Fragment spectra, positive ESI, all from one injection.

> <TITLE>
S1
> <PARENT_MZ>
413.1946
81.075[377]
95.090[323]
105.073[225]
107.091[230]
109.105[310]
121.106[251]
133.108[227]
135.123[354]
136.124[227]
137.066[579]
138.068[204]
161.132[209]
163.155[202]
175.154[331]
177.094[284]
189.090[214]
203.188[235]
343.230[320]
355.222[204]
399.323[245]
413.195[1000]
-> Ion formula probably C22H30NaO6+. Much of the strong signal is not assigned to this ion. Retention 7.0 min.

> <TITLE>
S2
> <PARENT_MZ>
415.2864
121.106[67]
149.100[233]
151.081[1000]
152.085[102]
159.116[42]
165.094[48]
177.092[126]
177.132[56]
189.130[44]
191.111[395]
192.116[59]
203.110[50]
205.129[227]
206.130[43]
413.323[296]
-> Ion formula probably C26H39O4+. Much of the strong signal is not assigned to this ion. Retention 7.9 min.

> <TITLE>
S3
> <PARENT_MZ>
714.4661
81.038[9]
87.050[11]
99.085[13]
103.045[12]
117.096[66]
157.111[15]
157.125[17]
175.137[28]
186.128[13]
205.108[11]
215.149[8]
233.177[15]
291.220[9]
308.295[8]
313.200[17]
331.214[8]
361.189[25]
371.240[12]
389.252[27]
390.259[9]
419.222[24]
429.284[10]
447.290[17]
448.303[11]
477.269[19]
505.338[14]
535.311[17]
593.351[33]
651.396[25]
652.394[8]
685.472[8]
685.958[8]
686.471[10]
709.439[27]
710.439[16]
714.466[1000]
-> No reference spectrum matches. Formula: undetermined. Mass differences fit CO to 686.471. Low-mass fragments fit 157.125 C9H17O2+. Retention 8.2 min.

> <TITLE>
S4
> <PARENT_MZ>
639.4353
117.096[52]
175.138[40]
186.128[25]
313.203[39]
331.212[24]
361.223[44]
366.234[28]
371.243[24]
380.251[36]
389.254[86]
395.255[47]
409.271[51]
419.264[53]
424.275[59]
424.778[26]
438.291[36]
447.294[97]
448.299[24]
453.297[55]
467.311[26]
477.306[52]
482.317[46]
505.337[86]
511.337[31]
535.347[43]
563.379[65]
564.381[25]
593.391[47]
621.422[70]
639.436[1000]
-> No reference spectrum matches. Ranked ion formulas (unconfirmed): C33H59N4O8+, score 0.20. Mass differences fit H2O to 621.422, C2H6O to 593.391. Retention 10.1 min.

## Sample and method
Organism or sample type: Mus musculus
Acquired on: impact
Study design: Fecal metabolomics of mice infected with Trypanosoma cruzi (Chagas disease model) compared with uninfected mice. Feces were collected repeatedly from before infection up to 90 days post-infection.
Treatment: Trypanosoma cruzi infection (CL+Luc)
Time: day 28 post-infection
Infection phase: post
Method: LC-MS C18 positive ESI, maXis Impact
Health: Chagas disease (infected)
Material: feces
Latitude and longitude as deposited: 32.84 N, 117.26 W
Extract: 50% methanol
